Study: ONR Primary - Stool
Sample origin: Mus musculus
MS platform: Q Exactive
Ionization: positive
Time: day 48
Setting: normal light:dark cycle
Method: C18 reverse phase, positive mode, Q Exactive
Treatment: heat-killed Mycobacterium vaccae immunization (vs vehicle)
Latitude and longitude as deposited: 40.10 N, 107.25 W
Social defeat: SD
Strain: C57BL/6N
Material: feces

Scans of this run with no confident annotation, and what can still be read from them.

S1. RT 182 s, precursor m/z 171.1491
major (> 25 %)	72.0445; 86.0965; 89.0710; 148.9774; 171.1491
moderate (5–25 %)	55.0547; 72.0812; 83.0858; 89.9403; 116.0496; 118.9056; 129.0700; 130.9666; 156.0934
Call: [M+H]+ of C9H18N2O; a weak lead is 3-Cyclohexyl-1,1-dimethylurea, CN(C)C(=O)NC1CCCCC1 or something close to it.
Peak formulas, by exact mass: 55.0547 = C4H7+ | 72.0445 = C3H6NO+ | 72.0812 = C4H10N+ | 83.0858 = C6H11+ | 86.0965 = C5H12N+ | 89.0710 = C3H9N2O+ | 171.1491 = precursor
Structure candidates for C9H18N2O [M+H]+, most likely first: 3-Cyclohexyl-1,1-dimethylurea, CN(C)C(=O)NC1CCCCC1: 0.44 | something else: 0.56

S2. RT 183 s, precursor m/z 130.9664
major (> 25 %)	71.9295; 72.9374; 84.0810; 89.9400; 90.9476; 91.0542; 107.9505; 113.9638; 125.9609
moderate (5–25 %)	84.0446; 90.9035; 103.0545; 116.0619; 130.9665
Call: Likely inorganic or metal-containing ion.

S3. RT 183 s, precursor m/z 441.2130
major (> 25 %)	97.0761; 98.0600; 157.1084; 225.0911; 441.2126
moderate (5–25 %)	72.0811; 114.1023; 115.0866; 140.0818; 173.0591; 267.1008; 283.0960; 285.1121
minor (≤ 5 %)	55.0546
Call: Ion C23H29N4O5+, likely [M+H]+ of C23H28N4O5; structure open.
Peak formulas, by exact mass: 55.0546 = C4H7+ | 72.0811 = C4H10N+ | 97.0761 = C5H9N2+ | 98.0600 = C5H8NO+ | 114.1023 = C5H12N3+ | 115.0866 = C5H11N2O+ | 140.0818 = C6H10N3O+ | 157.1084 = C6H13N4O+ | 173.0591 = C11H9O2+ | 225.0911 = C15H13O2+ | 267.1008 = C17H15O3+ | 283.0960 = C17H15O4+ | 285.1121 = C17H17O4+ | 441.2126 = precursor
Structure candidates for C23H28N4O5 [M+H]+, most likely first: N=C(N)NCCCCNC(=O)C1c2cc(CCC(=O)O)ccc2OC1c1ccc(O)cc1 (in silico): 0.13 | N=C(N)NCCCCNC(=O)C1C(c2ccc(O)cc2)C(C(=O)O)C1c1ccc(O)cc1 (in silico): 0.03 | something else: 0.84

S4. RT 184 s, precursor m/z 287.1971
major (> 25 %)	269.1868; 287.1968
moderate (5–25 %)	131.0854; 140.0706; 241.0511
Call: Ion formula probably C14H27N2O4+. This scan alone may not settle the call.
Peak formulas, by exact mass: 131.0854 = C10H11+ | 140.0706 = C7H10NO2+ | 269.1868 = C14H25N2O3+ | 287.1968 = precursor

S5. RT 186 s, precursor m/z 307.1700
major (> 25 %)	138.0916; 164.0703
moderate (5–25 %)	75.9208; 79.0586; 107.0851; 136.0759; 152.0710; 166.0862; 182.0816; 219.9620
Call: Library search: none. No formula scored well. Small ions: 107.0851 C8H11+.

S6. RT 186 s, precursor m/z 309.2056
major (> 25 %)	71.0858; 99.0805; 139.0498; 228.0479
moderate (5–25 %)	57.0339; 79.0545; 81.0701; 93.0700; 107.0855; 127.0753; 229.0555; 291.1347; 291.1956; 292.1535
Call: Ion formula probably C18H29O4+.

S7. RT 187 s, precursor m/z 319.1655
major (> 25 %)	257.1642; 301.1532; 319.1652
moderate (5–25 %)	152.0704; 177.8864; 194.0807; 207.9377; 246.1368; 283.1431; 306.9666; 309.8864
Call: Ion formula probably C17H23N2O4+.

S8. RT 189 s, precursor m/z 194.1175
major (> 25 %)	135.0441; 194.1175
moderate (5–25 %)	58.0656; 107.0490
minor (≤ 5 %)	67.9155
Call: [M]+ of C11H16NO2; best candidate, uncertain: (4-carboxyphenyl)methyl-trimethylazanium, C[N+](C)(C)Cc1ccc(C(=O)O)cc1.
Peak formulas, by exact mass: 58.0656 = C3H8N+ | 107.0490 = C7H7O+ | 135.0441 = C8H7O2+ | 194.1175 = precursor
Structure candidates for C11H16NO2 [M]+, most likely first: (4-carboxyphenyl)methyl-trimethylazanium, C[N+](C)(C)Cc1ccc(C(=O)O)cc1: 0.58 | (3-carboxyphenyl)methyl-trimethylazanium, C[N+](C)(C)Cc1cccc(C(=O)O)c1: 0.06 | something else: 0.36

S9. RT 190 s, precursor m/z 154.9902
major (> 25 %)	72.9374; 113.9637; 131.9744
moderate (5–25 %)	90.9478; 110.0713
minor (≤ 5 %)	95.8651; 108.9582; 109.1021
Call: Likely inorganic or metal-containing ion.

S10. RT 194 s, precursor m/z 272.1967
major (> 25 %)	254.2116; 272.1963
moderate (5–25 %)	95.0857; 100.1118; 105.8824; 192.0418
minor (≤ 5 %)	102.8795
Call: Ion formula probably C13H26N3O3+. This scan alone may not settle the call.

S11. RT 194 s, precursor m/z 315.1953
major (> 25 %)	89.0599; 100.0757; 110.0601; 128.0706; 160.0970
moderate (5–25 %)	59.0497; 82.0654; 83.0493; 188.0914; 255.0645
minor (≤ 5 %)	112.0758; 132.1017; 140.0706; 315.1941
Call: The ion is C20H27O3+. This ion alone may not settle the call. Some main peaks are unassigned, so the spectrum may be mixed.

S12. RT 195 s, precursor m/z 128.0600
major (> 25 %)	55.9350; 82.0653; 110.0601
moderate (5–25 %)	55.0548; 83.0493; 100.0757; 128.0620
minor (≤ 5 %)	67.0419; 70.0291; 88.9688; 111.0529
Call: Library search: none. No formula scored well. Small ions: 83.0493 C5H7O+, 82.0653 C5H8N+, 55.0548 C4H7+.

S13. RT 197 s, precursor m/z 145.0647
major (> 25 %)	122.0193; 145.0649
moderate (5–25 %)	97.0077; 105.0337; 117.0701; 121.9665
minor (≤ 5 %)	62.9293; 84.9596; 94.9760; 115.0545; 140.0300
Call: The ion is C10H9O+. This scan alone may not settle the call. Some main peaks are unassigned, so the spectrum may be mixed.

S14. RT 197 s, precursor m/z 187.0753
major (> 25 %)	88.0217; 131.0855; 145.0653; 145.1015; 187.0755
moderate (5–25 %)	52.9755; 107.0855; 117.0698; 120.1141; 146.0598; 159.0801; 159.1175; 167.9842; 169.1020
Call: Ion formula probably C12H11O2+.

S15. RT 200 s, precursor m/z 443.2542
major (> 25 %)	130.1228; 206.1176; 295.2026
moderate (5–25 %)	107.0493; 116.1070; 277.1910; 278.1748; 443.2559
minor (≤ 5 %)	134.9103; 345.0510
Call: Ion C25H35N2O5+, likely [M+H]+ of C25H34N2O5; structure open.
Peak formulas, by exact mass: 107.0493 = C7H7O+ | 116.1070 = C6H14NO+ | 130.1228 = C7H16NO+ | 206.1176 = C12H16NO2+ | 277.1910 = C16H25N2O2+ | 278.1748 = C16H24NO3+ | 295.2026 = C16H27N2O3+ | 443.2559 = precursor
Structure candidates for C25H34N2O5 [M+H]+, most likely first: O=C(CCc1ccc(O)cc1)NCCCN(CCCCO)C(=O)CCc1ccc(O)cc1 (in silico): 0.18 | something else: 0.82

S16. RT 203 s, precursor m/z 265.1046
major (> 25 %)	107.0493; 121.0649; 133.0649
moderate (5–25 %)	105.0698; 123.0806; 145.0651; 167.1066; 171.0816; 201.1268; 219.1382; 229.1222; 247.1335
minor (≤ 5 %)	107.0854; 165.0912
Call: Ion formula probably C12H18NaO5+. This scan alone may not settle the call.
Peak formulas, by exact mass: 105.0698 = C8H9+ | 107.0493 = C7H7O+ | 107.0854 = C8H11+ | 121.0649 = C8H9O+ | 123.0806 = C8H11O+ | 133.0649 = C9H9O+ | 145.0651 = C10H9O+ | 165.0912 = C10H13O2+ | 167.1066 = C10H15O2+

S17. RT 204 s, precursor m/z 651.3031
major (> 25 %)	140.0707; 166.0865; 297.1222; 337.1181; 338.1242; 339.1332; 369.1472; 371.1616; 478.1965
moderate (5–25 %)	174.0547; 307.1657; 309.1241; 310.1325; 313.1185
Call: Ion C34H43N4O9+, likely [M+H]+ of C34H42N4O9; structure open.
Peak formulas, by exact mass: 140.0707 = C7H10NO2+ | 166.0865 = C9H12NO2+ | 174.0547 = C10H8NO2+ | 307.1657 = C16H23N2O4+ | 309.1241 = C18H17N2O3+ | 313.1185 = C17H17N2O4+ | 337.1181 = C19H17N2O4+ | 339.1332 = C19H19N2O4+ | 369.1472 = C23H19N3O2+• | 371.1616 = C20H23N2O5+ | 478.1965 = C26H28N3O6+

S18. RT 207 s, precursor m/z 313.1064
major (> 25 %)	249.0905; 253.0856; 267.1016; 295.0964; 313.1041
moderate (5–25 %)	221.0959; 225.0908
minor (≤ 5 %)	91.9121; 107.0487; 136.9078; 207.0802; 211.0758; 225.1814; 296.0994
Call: Ion C18H17O5+, likely [M+H]+ of C18H16O5; structure open.
Peak formulas, by exact mass: 221.0959 = C16H13O+ | 225.0908 = C15H13O2+ | 249.0905 = C17H13O2+ | 253.0856 = C16H13O3+ | 267.1016 = C17H15O3+ | 295.0964 = C18H15O4+ | 313.1041 = precursor

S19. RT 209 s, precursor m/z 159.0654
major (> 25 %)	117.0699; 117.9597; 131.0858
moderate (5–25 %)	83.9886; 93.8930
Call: Ion formula probably C7H11O4+. This scan alone may not settle the call.

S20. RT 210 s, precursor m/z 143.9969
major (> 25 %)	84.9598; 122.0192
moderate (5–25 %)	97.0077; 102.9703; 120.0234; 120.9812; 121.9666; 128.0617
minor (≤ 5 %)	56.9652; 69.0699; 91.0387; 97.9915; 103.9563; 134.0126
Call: Likely inorganic or metal-containing ion. This scan alone may not settle the call.

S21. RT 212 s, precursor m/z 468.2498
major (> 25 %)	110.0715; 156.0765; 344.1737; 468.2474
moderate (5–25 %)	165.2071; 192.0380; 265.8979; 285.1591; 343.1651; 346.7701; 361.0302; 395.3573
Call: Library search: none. Ranked ion formulas (unconfirmed): C26H34N3O5+ (69% of fragment height). Small ions: 156.0765 C6H10N3O2+, 110.0715 C5H8N3+. Often a marker: 110.0715 (histidine immonium); isomers are possible.

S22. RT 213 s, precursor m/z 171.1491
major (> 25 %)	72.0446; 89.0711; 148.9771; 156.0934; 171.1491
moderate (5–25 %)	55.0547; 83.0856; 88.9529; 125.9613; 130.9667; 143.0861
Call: [M+H]+ of C9H18N2O; best candidate, uncertain: 3-Cyclohexyl-1,1-dimethylurea, CN(C)C(=O)NC1CCCCC1.
Peak formulas, by exact mass: 55.0547 = C4H7+ | 72.0446 = C3H6NO+ | 83.0856 = C6H11+ | 89.0711 = C3H9N2O+ | 171.1491 = precursor
Structure candidates for C9H18N2O [M+H]+, most likely first: 3-Cyclohexyl-1,1-dimethylurea, CN(C)C(=O)NC1CCCCC1: 0.55 | something else: 0.45

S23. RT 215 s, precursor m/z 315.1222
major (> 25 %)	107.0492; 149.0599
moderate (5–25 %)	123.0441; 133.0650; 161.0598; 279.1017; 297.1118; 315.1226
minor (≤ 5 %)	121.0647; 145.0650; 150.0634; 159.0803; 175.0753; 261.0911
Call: Ion C18H19O5+, likely [M+H]+ of C18H18O5; structure open. Class: Furanoid lignans.
Peak formulas, by exact mass: 107.0492 = C7H7O+ | 121.0647 = C8H9O+ | 123.0441 = C7H7O2+ | 133.0650 = C9H9O+ | 145.0650 = C10H9O+ | 149.0599 = C9H9O2+ | 161.0598 = C10H9O2+ | 261.0911 = C18H13O2+ | 279.1017 = C18H15O3+ | 297.1118 = C18H17O4+ | 315.1226 = precursor
Structure candidates for C18H18O5 [M+H]+, most likely first: 4-Hydroxyenterolactone, O=C1OCC(Cc2cccc(O)c2)C1Cc1ccc(O)c(O)c1: 0.23 | 4'-Hydroxyenterolactone, O=C1OCC(Cc2ccc(O)c(O)c2)C1Cc1cccc(O)c1: 0.20 | 5-Hydroxyenterolactone, O=C1OCC(Cc2cccc(O)c2)C1Cc1cc(O)cc(O)c1: 0.06 | 2'-Hydroxyenterolactone, O=C1OCC(Cc2cccc(O)c2O)C1Cc1cccc(O)c1: 0.05 | something else: 0.46

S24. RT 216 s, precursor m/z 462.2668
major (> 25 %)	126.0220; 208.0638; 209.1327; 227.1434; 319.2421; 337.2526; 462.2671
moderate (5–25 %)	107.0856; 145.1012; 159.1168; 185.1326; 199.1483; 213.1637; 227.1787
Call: Ion formula probably C26H40NO4S+.
Peak formulas, by exact mass: 107.0856 = C8H11+ | 126.0220 = C2H8NO3S+ | 145.1012 = C11H13+ | 159.1168 = C12H15+ | 185.1326 = C14H17+ | 199.1483 = C15H19+ | 208.0638 = C7H14NO4S+ | 209.1327 = C16H17+ | 213.1637 = C16H21+ | 227.1434 = C16H19O+ | 227.1787 = C17H23+ | 319.2421 = C24H31+ | 337.2526 = C24H33O+ | 462.2671 = precursor

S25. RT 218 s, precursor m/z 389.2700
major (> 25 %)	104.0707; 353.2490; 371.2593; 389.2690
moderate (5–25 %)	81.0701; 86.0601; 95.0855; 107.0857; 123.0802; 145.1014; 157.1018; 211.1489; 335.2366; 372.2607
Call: Ion formula probably C24H37O4+. Class: Steroids and steroid derivatives.
Peak formulas, by exact mass: 81.0701 = C6H9+ | 95.0855 = C7H11+ | 107.0857 = C8H11+ | 123.0802 = C8H11O+ | 145.1014 = C11H13+ | 157.1018 = C12H13+ | 211.1489 = C16H19+ | 335.2366 = C24H31O+ | 353.2490 = C24H33O2+ | 371.2593 = C24H35O3+ | 389.2690 = precursor

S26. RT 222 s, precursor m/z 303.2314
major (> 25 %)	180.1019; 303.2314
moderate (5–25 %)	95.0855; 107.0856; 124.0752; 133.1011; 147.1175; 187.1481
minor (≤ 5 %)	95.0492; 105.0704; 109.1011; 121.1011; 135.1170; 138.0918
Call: The ion is C20H31O2+. This scan alone may not settle the call. Some main peaks are unassigned, so the spectrum may be mixed.

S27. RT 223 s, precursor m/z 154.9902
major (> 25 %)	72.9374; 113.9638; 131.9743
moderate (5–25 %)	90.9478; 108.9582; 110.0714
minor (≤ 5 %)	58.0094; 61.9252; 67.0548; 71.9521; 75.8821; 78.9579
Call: Likely inorganic or metal-containing ion.

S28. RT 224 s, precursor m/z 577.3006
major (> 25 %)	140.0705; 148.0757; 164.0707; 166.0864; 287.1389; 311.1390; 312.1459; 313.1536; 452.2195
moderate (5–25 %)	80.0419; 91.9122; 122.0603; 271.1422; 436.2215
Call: Ion formula probably C32H41N4O6+.
Peak formulas, by exact mass: 122.0603 = C7H8NO+ | 140.0705 = C7H10NO2+ | 148.0757 = C9H10NO+ | 164.0707 = C9H10NO2+ | 166.0864 = C9H12NO2+ | 287.1389 = C16H19N2O3+ | 311.1390 = C18H19N2O3+ | 312.1459 = C18H20N2O3+•

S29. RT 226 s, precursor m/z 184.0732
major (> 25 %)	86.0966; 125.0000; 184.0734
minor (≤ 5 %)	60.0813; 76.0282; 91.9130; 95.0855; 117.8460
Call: [M]+ of C5H15NO4P; best candidate, uncertain: Phosphocholine, C[N+](C)(C)CCOP(=O)([O-])O.
Peak formulas, by exact mass: 60.0813 = C3H10N+ | 86.0966 = C5H12N+ | 125.0000 = C2H6O4P+ | 184.0734 = precursor
Structure candidates for C5H14NO4P [M]+, most likely first: Phosphocholine, C[N+](C)(C)CCOP(=O)([O-])O: 0.62 | something else: 0.38
